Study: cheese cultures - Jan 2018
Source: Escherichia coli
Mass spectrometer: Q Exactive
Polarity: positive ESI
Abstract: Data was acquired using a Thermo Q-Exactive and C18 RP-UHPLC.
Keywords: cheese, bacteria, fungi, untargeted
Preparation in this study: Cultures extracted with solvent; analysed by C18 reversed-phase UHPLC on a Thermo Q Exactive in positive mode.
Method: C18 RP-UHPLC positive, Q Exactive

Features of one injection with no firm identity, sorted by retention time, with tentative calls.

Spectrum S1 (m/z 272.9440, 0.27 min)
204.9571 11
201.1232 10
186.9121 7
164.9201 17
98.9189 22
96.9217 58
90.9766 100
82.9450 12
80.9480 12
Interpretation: Likely inorganic or metal-containing ion. Estimated probability 0.80.

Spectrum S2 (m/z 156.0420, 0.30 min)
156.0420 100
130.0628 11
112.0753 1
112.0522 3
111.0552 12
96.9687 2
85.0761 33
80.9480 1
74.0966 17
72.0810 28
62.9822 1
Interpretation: By mass alone: 72.0810 C4H10N+. No confident formula. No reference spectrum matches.

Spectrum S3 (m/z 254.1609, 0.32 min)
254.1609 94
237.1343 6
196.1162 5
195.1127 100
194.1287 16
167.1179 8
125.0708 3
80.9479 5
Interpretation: Tentatively Verpacamide A, NC(N)=NCCCC1NC(=O)C2CCCN2C1=O or a related isomer (C11H19N5O2, [M+H]+). Likely class: Carboxylic acids and derivatives. Estimated probability 0.60.
Possible structures for C11H19N5O2 [M+H]+ (probability): Verpacamide A, NC(N)=NCCCC1NC(=O)C2CCCN2C1=O: 60% | none of these: 40%
Assigned peaks: 167.1179 = C9H15N2O+ | 194.1287 = C10H16N3O+ | 195.1127 = C10H15N2O2+ | 237.1343 = C11H17N4O2+ | 254.1609 = C11H20N5O2+ precursor

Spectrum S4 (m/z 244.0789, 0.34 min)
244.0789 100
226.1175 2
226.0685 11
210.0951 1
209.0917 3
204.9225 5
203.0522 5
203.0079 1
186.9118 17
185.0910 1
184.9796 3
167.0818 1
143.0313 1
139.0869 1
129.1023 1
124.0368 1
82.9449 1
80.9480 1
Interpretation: Likely formula C8H15NO6 ([M+Na]+, ion C8H15NNaO6+).

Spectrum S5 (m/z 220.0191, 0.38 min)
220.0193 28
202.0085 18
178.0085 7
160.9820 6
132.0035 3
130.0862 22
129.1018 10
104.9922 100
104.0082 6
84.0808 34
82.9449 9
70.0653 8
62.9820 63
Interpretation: Mass differences fit H2O to 202.0085. No confident formula. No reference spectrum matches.

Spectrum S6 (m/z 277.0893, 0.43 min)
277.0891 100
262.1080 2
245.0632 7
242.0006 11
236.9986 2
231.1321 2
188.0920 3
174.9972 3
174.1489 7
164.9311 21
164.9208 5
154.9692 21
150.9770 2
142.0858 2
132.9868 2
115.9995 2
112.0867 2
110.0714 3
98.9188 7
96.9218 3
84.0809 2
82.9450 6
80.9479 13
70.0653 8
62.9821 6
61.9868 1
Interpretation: Mass differences fit CH4O to 245.0632. By mass alone: 112.0867 C5H10N3+, 84.0809 C5H10N+, 70.0653 C4H8N+. Commonly read as 70.0653 (proline immonium), though other structures fit. No confident formula. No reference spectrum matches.

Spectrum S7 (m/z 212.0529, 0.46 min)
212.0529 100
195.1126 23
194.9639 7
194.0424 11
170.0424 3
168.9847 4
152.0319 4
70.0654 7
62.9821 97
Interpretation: The ion is C7H11NNaO5+. This ion alone may not settle the call.

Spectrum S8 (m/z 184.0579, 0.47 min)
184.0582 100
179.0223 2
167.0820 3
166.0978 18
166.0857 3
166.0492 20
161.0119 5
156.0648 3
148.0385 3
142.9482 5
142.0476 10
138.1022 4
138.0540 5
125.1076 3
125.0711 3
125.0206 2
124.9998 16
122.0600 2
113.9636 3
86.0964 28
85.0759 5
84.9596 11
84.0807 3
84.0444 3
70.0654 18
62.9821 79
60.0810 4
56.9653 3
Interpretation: Best ion formula, uncertain: C6H11NNaO4+. This ion alone may not settle the call.

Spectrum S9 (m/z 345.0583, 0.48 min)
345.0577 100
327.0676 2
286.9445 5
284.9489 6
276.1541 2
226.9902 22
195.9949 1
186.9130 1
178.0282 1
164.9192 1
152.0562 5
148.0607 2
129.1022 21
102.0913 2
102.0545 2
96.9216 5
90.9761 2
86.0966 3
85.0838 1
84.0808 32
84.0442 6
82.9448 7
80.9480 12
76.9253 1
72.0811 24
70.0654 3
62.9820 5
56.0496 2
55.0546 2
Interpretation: By mass alone: 129.1022 C6H13N2O+, 102.0545 C4H8NO2+, 86.0966 C5H12N+, 84.0808 C5H10N+, 84.0442 C4H6NO+, 72.0811 C4H10N+, 70.0654 C4H8N+, 55.0546 C4H7+. Commonly read as 84.0808 (lysine or pipecolate immonium), 84.0442 (glutamate or glutamine fragment), though other structures fit. No confident formula. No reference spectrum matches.

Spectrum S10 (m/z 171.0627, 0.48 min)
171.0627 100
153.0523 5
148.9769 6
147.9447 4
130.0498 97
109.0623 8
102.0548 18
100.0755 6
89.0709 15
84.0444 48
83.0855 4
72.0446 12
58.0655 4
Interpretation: Best ion formula, uncertain: C6H12NaO4+. This spectrum alone may not be enough to confirm it. Much of the strong signal is not assigned to this ion.

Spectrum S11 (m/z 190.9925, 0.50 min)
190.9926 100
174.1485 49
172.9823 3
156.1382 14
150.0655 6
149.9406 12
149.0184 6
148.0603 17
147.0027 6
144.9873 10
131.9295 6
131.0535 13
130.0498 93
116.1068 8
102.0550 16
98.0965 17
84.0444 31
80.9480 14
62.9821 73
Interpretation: Mass differences fit CH2O2 to 144.9873. No confident formula. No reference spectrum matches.

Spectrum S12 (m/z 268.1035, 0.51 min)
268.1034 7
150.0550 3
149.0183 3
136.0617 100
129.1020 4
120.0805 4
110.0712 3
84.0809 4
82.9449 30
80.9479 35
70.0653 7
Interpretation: Tentatively Adenosine, Nc1ncnc2c1ncn2C1OC(CO)C(O)C1O or a related isomer (C10H13N5O4, [M+H]+). Estimated probability 0.56.
Possible structures for C10H13N5O4 [M+H]+ (probability): Adenosine, Nc1ncnc2c1ncn2C1OC(CO)C(O)C1O: 28% | none of these: 72%
Assigned peaks: 70.0653 = C4H8N+ | 136.0617 = C5H6N5+ | 268.1034 = C10H14N5O4+ precursor

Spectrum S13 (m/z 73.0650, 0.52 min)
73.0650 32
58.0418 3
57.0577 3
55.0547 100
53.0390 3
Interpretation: Best ion formula, uncertain: C4H9O+. Estimated probability 0.83.
Possible structures for C4H8O [M+H]+ (probability): 2-methylpropanal, CC(C)C=O: 18% | Butanone, CCC(C)=O: 14% | Butanal, CCCC=O: 6% | none of these: 62%
Assigned peaks: 55.0547 = C4H7+ | 73.0650 = C4H9O+ precursor

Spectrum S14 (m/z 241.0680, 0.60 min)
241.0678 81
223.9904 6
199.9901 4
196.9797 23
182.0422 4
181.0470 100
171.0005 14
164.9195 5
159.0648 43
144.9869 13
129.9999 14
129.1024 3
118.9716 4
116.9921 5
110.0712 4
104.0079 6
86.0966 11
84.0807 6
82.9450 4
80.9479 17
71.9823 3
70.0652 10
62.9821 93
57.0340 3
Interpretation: Mass differences fit C2H4O2 to 181.0470. By mass alone: 70.0652 C4H8N+. No confident formula. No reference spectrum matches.

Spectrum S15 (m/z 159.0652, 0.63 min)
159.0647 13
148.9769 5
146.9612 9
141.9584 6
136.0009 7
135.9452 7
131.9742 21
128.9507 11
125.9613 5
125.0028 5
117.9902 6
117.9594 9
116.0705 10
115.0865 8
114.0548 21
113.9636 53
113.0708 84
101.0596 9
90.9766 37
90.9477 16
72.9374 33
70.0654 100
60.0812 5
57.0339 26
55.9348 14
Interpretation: By mass alone: 114.0548 C5H8NO2+, 113.0708 C5H9N2O+, 101.0596 C5H9O2+, 57.0339 C3H5O+. No confident formula. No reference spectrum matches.
